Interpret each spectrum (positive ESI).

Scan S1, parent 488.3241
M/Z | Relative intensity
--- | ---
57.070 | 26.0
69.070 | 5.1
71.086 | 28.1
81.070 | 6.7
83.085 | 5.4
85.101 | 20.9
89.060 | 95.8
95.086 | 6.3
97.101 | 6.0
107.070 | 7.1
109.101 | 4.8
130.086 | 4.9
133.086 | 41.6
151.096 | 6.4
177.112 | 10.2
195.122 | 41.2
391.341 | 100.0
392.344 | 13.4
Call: [M+NH4]+ of C22H46O8S; probably CCCCCCCCCCCCCCOCCOCCOCCOCCOS(=O)(=O)O or a near isomer. Likely class: Organic sulfuric acids and derivatives. Estimated probability 0.72. Observed at 481 s.
Ranked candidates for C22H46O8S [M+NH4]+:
  0.72 CCCCCCCCCCCCCCOCCOCCOCCOCCOS(=O)(=O)O
  0.28 something else
Fragment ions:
  57.070 C4H9+
  69.070 C5H9+
  71.086 C5H11+
  81.070 C6H9+
  83.085 C6H11+
  85.101 C6H13+
  89.060 C4H9O2+
  95.086 C7H11+
  97.101 C7H13+
  107.070 C4H11O3+
  109.101 C8H13+
  133.086 C6H13O3+
  151.096 C6H15O4+
  177.112 C8H17O4+
  195.122 C8H19O5+
  391.341 C22H47O5+ (loss of H3NO3S)

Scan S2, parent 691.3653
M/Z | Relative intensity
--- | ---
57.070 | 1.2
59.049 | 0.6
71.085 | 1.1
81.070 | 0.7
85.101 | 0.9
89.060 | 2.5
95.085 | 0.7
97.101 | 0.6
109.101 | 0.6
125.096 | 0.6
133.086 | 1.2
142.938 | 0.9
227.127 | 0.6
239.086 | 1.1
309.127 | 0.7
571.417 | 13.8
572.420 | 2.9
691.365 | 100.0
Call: By mass alone: 133.086 C6H13O3+, 95.085 C7H11+, 89.060 C4H9O2+, 85.101 C6H13+, 81.070 C6H9+, 71.085 C5H11+, 57.070 C4H9+. Observed at 481 s.

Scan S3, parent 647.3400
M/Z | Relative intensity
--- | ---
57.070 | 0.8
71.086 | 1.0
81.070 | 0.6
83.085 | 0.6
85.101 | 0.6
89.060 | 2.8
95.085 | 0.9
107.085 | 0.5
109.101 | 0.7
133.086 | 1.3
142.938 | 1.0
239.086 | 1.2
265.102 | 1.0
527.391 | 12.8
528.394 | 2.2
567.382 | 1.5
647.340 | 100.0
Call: Mass differences fit SO3 to 567.382. By mass alone: 133.086 C6H13O3+, 109.101 C8H13+, 95.085 C7H11+, 89.060 C4H9O2+, 71.086 C5H11+, 57.070 C4H9+. Observed at 482 s.

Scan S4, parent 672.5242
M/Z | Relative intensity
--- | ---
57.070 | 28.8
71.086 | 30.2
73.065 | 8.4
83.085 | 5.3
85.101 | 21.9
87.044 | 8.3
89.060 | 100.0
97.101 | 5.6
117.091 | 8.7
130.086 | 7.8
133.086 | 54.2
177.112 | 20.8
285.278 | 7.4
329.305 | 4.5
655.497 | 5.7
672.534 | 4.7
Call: Tentatively CCCCCCCCCCCCCCOCCOCCOCCOCCOCCOCCOCCOCCOCCOCCO or a related isomer (C34H70O11, [M+NH4]+). Estimated probability 0.58. Observed at 482 s.
Ranked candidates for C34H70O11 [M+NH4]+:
  0.58 CCCCCCCCCCCCCCOCCOCCOCCOCCOCCOCCOCCOCCOCCOCCO
  0.42 something else
Fragment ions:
  57.070 C4H9+
  71.086 C5H11+
  73.065 C4H9O+
  83.085 C6H11+
  85.101 C6H13+
  87.044 C4H7O2+
  89.060 C4H9O2+
  97.101 C7H13+
  117.091 C6H13O2+
  133.086 C6H13O3+
  177.112 C8H17O4+
  285.278 C18H37O2+
  329.305 C20H41O3+
  655.497 C34H71O11+ (loss of NH3)

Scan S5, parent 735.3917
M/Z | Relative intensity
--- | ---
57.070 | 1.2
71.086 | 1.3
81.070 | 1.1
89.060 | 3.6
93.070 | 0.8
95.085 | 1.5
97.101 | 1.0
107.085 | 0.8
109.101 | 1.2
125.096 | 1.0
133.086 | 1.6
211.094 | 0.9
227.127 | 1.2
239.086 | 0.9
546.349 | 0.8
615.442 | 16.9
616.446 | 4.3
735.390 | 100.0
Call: By mass alone: 133.086 C6H13O3+, 125.096 C8H13O+, 109.101 C8H13+, 97.101 C7H13+, 95.085 C7H11+, 89.060 C4H9O2+, 81.070 C6H9+, 71.086 C5H11+, 57.070 C4H9+. Observed at 483 s.

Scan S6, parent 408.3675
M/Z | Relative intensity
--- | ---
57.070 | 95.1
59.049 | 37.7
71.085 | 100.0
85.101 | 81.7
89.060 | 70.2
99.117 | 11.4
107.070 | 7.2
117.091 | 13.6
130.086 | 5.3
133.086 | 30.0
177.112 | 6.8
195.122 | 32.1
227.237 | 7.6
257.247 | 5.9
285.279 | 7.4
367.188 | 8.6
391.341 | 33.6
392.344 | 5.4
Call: Tentatively 2-[2-[2-(2-tetradecoxyethoxy)ethoxy]ethoxy]ethanol, CCCCCCCCCCCCCCOCCOCCOCCOCCO or a related isomer (C22H46O5, [M+NH4]+). Likely class: Organooxygen compounds. Estimated probability 0.51. Observed at 483 s.
Ranked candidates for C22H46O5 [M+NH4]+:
  0.38 2-[2-[2-(2-tetradecoxyethoxy)ethoxy]ethoxy]ethanol, CCCCCCCCCCCCCCOCCOCCOCCOCCO
  0.04 1-[2-[2-[2-(2-methoxyethoxy)ethoxy]ethoxy]ethoxy]tridecane, CCCCCCCCCCCCCOCCOCCOCCOCCOC
  0.58 something else
Fragment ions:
  57.070 C4H9+
  59.049 C3H7O+
  71.085 C5H11+
  85.101 C6H13+
  99.117 C7H15+
  107.070 C4H11O3+
  117.091 C6H13O2+
  195.122 C8H19O5+
  391.341 C22H47O5+ (loss of NH3)

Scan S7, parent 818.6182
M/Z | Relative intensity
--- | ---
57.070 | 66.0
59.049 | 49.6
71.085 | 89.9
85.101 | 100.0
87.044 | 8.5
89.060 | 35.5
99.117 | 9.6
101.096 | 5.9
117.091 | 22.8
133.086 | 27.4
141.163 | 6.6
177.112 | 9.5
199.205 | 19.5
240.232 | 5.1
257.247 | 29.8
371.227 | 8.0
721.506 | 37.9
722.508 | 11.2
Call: Ion C41H88NO14+, likely [M+NH4]+ of C41H84O14; structure open. Estimated probability 0.83. Observed at 484 s.
Ranked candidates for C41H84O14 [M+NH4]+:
  0.21 CCCCCCCCCCOCC(C)OCC(C)OCC(C)OCC(C)OCC(C)OCCOCCOCCOCCOCCOCCOCCOCCO (in silico)
  0.79 something else
Fragment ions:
  57.070 C4H9+
  59.049 C3H7O+
  71.085 C5H11+
  85.101 C6H13+
  87.044 C4H7O2+
  89.060 C4H9O2+
  99.117 C7H15+
  101.096 C6H13O+
  117.091 C6H13O2+
  133.086 C6H13O3+
  141.163 C10H21+
  177.112 C8H17O4+
  199.205 C13H27O+
  240.232 C15H30NO+
  257.247 C16H33O2+
  371.227 C16H35O9+

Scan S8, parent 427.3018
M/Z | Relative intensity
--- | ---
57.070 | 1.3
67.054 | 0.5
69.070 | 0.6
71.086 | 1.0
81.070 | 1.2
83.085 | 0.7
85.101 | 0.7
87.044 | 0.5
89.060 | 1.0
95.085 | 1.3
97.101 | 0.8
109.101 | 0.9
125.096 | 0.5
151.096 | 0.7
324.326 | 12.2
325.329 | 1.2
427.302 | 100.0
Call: Ion formula probably C22H44NaO6+. Another ion of the same compound would help confirm this. Observed at 485 s.

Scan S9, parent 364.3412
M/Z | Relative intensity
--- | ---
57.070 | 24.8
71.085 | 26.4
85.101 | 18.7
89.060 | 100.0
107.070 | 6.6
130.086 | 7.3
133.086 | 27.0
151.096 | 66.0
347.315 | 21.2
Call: Tentatively 2-[2-(2-tetradecoxyethoxy)ethoxy]ethanol, CCCCCCCCCCCCCCOCCOCCOCCO or a related isomer (C20H42O4, [M+NH4]+). Estimated probability 0.60. Observed at 485 s.
Ranked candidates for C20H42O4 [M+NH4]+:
  0.60 2-[2-(2-tetradecoxyethoxy)ethoxy]ethanol, CCCCCCCCCCCCCCOCCOCCOCCO
  0.40 something else
Fragment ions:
  57.070 C4H9+
  71.085 C5H11+
  85.101 C6H13+
  107.070 C4H11O3+
  151.096 C6H15O4+
  347.315 C20H43O4+ (loss of NH3)

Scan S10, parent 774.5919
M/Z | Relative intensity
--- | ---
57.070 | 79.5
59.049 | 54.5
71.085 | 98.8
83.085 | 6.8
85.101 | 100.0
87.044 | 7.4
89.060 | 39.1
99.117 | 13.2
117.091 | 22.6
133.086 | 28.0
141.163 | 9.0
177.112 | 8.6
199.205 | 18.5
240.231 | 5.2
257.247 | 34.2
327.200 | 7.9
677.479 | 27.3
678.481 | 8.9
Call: Ion C39H84NO13+, likely [M+NH4]+ of C39H80O13; structure open. Estimated probability 0.77. Observed at 486 s.
Ranked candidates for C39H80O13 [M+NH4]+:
  0.21 CCCCCCCCCCOCC(C)OCC(C)OCC(C)OCC(C)OCC(C)OCCOCCOCCOCCOCCOCCOCCO (in silico)
  0.79 something else
Fragment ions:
  57.070 C4H9+
  59.049 C3H7O+
  71.085 C5H11+
  83.085 C6H11+
  85.101 C6H13+
  87.044 C4H7O2+
  89.060 C4H9O2+
  99.117 C7H15+
  117.091 C6H13O2+
  133.086 C6H13O3+
  141.163 C10H21+
  177.112 C8H17O4+
  199.205 C13H27O+
  240.231 C15H30NO+
  257.247 C16H33O2+
  327.200 C14H31O8+

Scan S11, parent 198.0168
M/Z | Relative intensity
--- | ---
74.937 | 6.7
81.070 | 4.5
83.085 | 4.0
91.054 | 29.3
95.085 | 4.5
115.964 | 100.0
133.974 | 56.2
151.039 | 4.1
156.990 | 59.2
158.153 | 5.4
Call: No annotation. Observed at 486 s.

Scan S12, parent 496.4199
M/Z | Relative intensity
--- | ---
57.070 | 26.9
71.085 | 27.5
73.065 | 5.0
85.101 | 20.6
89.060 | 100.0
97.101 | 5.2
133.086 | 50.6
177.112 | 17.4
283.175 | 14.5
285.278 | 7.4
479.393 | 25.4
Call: Tentatively 3,6,9,12,15,18-Hexaoxadotriacontan-1-ol, CCCCCCCCCCCCCCOCCOCCOCCOCCOCCOCCO or a related isomer (C26H54O7, [M+NH4]+). Estimated probability 0.58. Observed at 486 s.
Ranked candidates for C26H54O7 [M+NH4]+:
  0.58 3,6,9,12,15,18-Hexaoxadotriacontan-1-ol, CCCCCCCCCCCCCCOCCOCCOCCOCCOCCOCCO
  0.42 something else
Fragment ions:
  57.070 C4H9+
  71.085 C5H11+
  73.065 C4H9O+
  85.101 C6H13+
  97.101 C7H13+
  283.175 C12H27O7+
  479.393 C26H55O7+ (loss of NH3)

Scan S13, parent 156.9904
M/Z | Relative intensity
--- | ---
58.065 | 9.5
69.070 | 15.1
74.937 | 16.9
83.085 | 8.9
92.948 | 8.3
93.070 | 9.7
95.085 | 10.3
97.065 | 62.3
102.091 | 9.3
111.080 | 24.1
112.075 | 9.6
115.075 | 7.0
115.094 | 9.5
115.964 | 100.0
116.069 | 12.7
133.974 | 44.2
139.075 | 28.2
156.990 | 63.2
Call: Unknown. Observed at 487 s.

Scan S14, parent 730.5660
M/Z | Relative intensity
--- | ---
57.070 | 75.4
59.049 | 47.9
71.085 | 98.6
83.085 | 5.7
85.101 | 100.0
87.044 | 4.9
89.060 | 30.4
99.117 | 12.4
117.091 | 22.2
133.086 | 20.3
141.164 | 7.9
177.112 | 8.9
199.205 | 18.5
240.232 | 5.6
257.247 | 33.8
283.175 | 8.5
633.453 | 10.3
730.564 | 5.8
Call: Ion C37H80NO12+, likely [M+NH4]+ of C37H76O12; structure open. Likely class: Organooxygen compounds. Estimated probability 0.83. Observed at 487 s.
Ranked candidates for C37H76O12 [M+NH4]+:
  0.21 CCCCCCCCCCOCC(C)OCC(C)OCC(C)OCC(C)OCC(C)OCCOCCOCCOCCOCCOCCO (in silico)
  0.79 something else
Fragment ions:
  57.070 C4H9+
  59.049 C3H7O+
  71.085 C5H11+
  83.085 C6H11+
  85.101 C6H13+
  87.044 C4H7O2+
  89.060 C4H9O2+
  99.117 C7H15+
  117.091 C6H13O2+
  133.086 C6H13O3+
  141.164 C10H21+
  177.112 C8H17O4+
  199.205 C13H27O+
  240.232 C15H30NO+
  257.247 C16H33O2+
  283.175 C12H27O7+
  730.564 C37H80NO12+ (precursor)

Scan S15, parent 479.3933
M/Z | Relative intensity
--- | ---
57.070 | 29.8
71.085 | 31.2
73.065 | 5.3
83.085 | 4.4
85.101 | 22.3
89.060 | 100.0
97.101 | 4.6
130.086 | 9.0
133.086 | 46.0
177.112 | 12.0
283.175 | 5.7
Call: Tentatively 3,6,9,12,15,18-Hexaoxadotriacontan-1-ol, CCCCCCCCCCCCCCOCCOCCOCCOCCOCCOCCO or a related isomer (C26H54O7, [M+H]+). Estimated probability 0.66. Observed at 487 s.
Ranked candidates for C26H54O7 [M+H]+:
  0.66 3,6,9,12,15,18-Hexaoxadotriacontan-1-ol, CCCCCCCCCCCCCCOCCOCCOCCOCCOCCOCCO
  0.34 something else
Fragment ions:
  57.070 C4H9+
  71.085 C5H11+
  73.065 C4H9O+
  83.085 C6H11+
  85.101 C6H13+
  97.101 C7H13+
  283.175 C12H27O7+

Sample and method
Source given for the study: built environment
MS platform: Q Exactive
Material: metal surface swab
Surface location: garbage_can
Method: C18 positive ESI Q Exactive Plus
Setting: office building
Extract: 50% ethanol
Data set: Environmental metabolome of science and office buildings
Tags: built environment
